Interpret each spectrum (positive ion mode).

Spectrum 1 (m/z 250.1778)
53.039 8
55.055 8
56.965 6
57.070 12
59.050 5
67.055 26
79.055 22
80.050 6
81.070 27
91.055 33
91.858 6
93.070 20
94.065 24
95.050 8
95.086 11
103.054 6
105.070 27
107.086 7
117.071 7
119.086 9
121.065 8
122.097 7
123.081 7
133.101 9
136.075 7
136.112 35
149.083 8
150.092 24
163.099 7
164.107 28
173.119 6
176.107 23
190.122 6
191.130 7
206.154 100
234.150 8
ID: The ion is C13H25NNaO2+. This ion alone may not settle the call. Observed at 1403 s.
Annotated peaks: 136.112 = C9H14N+ (loss of C4H11NaO2); 133.101 = C10H13+ (loss of C3H12NNaO2); 123.081 = C8H11O+ (loss of C5H14NNaO); 122.097 = C8H12N+ (loss of C5H13NaO2); 121.065 = C8H9O+ (loss of C5H16NNaO); 119.086 = C9H11+ (loss of C4H14NNaO2); 117.071 = C9H9+ (loss of C4H16NNaO2); 107.086 = C8H11+ (loss of C5H14NNaO2); 105.070 = C8H9+ (loss of C5H16NNaO2); 103.054 = C8H7+ (loss of C5H18NNaO2); 95.086 = C7H11+ (loss of C6H14NNaO2); 95.050 = C6H7O+ (loss of C7H18NNaO); 94.065 = C6H8N+ (loss of C7H17NaO2); 93.070 = C7H9+ (loss of C6H16NNaO2); 91.055 = C7H7+ (loss of C6H18NNaO2); 81.070 = C6H9+ (loss of C7H16NNaO2); 80.050 = C5H6N+ (loss of C8H19NaO2); 79.055 = C6H7+ (loss of C7H18NNaO2); 67.055 = C5H7+ (loss of C8H18NNaO2); 59.050 = C3H7O+ (loss of C10H18NNaO); 57.070 = C4H9+ (loss of C9H16NNaO2); 55.055 = C4H7+ (loss of C9H18NNaO2); 53.039 = C4H5+ (loss of C9H20NNaO2)

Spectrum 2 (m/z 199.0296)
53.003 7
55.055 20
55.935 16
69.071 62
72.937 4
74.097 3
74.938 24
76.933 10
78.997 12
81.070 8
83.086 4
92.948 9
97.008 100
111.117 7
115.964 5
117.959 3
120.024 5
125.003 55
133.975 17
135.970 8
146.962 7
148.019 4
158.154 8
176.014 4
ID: Unknown. Observed at 1406 s.

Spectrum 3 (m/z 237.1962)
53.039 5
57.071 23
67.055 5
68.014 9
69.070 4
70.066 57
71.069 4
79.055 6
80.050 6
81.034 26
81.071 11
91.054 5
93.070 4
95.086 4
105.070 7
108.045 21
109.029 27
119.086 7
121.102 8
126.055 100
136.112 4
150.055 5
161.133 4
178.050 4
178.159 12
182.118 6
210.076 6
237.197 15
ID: C14H25N2O+; most likely C14H24N2O as [M+H]+. No structure assigned. This scan alone may not settle the call. Observed at 1406 s.
Annotated peaks: 237.197 = C14H25N2O+ precursor; 178.159 = C12H20N+ (loss of C2H5NO); 161.133 = C12H17+ (loss of C2H8N2O); 121.102 = C9H13+ (loss of C5H12N2O); 119.086 = C9H11+ (loss of C5H14N2O); 108.045 = C6H6NO+ (loss of C8H19N); 105.070 = C8H9+ (loss of C6H16N2O); 95.086 = C7H11+ (loss of C7H14N2O); 93.070 = C7H9+ (loss of C7H16N2O); 91.054 = C7H7+ (loss of C7H18N2O); 81.071 = C6H9+ (loss of C8H16N2O); 81.034 = C5H5O+ (loss of C9H20N2); 80.050 = C5H6N+ (loss of C9H19NO); 79.055 = C6H7+ (loss of C8H18N2O); 70.066 = C4H8N+ (loss of C10H17NO); 69.070 = C5H9+ (loss of C9H16N2O); 68.014 = C3H2NO+ (loss of C11H23N); 67.055 = C5H7+ (loss of C9H18N2O); 57.071 = C4H9+ (loss of C10H16N2O); 53.039 = C4H5+ (loss of C10H20N2O)

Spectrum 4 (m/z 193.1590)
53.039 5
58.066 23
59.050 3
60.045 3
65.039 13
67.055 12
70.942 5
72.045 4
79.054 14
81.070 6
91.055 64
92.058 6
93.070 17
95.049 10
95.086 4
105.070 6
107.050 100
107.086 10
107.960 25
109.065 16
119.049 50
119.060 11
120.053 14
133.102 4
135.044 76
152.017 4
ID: C13H21O+; most likely C13H20O as [M+H]+. No structure assigned. Observed at 1403 s.
Annotated peaks: 109.065 = C7H9O+ (loss of C6H12); 107.086 = C8H11+ (loss of C5H10O); 107.050 = C7H7O+ (loss of C6H14); 105.070 = C8H9+ (loss of C5H12O); 95.086 = C7H11+ (loss of C6H10O); 95.049 = C6H7O+ (loss of C7H14); 93.070 = C7H9+ (loss of C6H12O); 91.055 = C7H7+ (loss of C6H14O); 81.070 = C6H9+ (loss of C7H12O); 79.054 = C6H7+ (loss of C7H14O); 67.055 = C5H7+ (loss of C8H14O); 65.039 = C5H5+ (loss of C8H16O); 53.039 = C4H5+ (loss of C9H16O)

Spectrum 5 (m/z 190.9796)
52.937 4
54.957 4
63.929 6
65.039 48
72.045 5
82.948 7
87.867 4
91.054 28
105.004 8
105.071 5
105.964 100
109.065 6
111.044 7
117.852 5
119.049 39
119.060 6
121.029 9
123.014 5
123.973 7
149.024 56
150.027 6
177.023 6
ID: No confident match or formula. Observed at 1403 s.

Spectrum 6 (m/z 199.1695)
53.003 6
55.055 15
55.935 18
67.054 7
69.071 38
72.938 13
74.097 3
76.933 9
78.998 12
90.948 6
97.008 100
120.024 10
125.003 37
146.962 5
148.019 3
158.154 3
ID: The ion is C12H23O2+. This scan alone may not settle the call. Some main peaks are unassigned, so the spectrum may be mixed. Observed at 1399 s.

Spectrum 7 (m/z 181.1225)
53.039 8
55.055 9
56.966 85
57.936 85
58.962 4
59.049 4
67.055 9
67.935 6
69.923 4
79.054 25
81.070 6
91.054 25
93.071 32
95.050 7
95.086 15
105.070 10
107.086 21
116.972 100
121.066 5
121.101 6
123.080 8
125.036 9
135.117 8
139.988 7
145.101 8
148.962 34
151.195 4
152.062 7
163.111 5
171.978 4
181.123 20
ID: C11H17O2+; most likely C11H16O2 as [M+H]+. No structure assigned. Some main peaks are unassigned, so the spectrum may be mixed. Observed at 1394 s.

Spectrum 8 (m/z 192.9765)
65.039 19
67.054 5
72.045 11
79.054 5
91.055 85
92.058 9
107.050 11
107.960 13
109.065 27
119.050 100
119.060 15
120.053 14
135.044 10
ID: Not annotated. Observed at 1398 s.

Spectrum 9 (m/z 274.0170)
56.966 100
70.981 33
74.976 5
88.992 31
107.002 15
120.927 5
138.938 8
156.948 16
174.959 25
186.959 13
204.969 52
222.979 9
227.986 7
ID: Likely inorganic or metal-containing ion. Observed at 1390 s.

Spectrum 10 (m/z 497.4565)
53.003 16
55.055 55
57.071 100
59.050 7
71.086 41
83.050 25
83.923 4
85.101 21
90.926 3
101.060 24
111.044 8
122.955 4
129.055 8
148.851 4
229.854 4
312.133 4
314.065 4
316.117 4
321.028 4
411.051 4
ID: Tentative composition C31H61O4+. Likely class: Fatty Acyls. Observed at 1404 s.
Annotated peaks: 129.055 = C6H9O3+; 111.044 = C6H7O2+; 101.060 = C5H9O2+; 85.101 = C6H13+; 83.050 = C5H7O+; 71.086 = C5H11+; 59.050 = C3H7O+; 57.071 = C4H9+; 55.055 = C4H7+; 53.003 = C3HO+

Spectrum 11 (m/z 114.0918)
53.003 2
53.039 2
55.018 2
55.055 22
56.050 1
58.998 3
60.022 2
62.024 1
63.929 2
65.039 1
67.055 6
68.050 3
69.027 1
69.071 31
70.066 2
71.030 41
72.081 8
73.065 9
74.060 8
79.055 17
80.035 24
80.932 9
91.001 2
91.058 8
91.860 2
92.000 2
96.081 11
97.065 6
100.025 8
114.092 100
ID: The ion is C6H12NO+. Observed at 1397 s.
Annotated peaks: 114.092 = C6H12NO+ precursor; 97.065 = C6H9O+ (loss of NH3); 96.081 = C6H10N+ (loss of H2O); 79.055 = C6H7+ (loss of H2O + NH3); 74.060 = C3H8NO+ (loss of C3H4); 73.065 = C4H9O+ (loss of C2H3N); 72.081 = C4H10N+ (loss of C2H2O); 70.066 = C4H8N+ (loss of C2H4O); 69.071 = C5H9+ (loss of CH3NO); 68.050 = C4H6N+ (loss of C2H6O); 67.055 = C5H7+ (loss of CH5NO); 55.055 = C4H7+ (loss of C2H5NO); 55.018 = C3H3O+ (loss of C3H9N); 53.039 = C4H5+ (loss of C2H7NO); 53.003 = C3HO+ (loss of C3H11N)

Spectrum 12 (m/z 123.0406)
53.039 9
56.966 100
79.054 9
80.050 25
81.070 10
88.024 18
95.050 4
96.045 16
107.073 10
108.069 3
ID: Low-mass fragments fit 53.039 C4H5+. Observed at 1402 s.

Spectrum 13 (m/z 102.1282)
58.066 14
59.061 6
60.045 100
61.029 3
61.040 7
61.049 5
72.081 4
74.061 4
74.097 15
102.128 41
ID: The ion is C6H16N+. Some main peaks are unassigned, so the spectrum may be mixed. Observed at 1395 s.

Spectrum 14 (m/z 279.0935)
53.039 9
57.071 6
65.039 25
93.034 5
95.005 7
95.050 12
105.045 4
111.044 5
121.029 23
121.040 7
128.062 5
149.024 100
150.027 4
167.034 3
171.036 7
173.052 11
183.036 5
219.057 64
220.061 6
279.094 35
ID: Tentative composition C18H16OP+. Some main peaks are unassigned, so the spectrum may be mixed. Observed at 1407 s.

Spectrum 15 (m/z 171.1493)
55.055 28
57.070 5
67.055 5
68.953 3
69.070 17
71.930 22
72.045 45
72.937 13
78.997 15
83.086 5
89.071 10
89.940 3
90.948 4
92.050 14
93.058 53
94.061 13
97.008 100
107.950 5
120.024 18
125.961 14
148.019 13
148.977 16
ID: Tentative composition C9H19N2O+. The call may need more than this one scan. Some main peaks are unassigned, so the spectrum may be mixed. Observed at 1393 s.

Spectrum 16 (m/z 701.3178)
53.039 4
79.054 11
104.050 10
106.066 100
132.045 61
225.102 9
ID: Low-mass fragments fit 106.066 C7H8N+, 104.050 C7H6N+, 79.054 C6H7+. Observed at 1389 s.

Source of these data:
MS platform: Thermo-Fisher Q-Orbitrap MS/MS
Preparation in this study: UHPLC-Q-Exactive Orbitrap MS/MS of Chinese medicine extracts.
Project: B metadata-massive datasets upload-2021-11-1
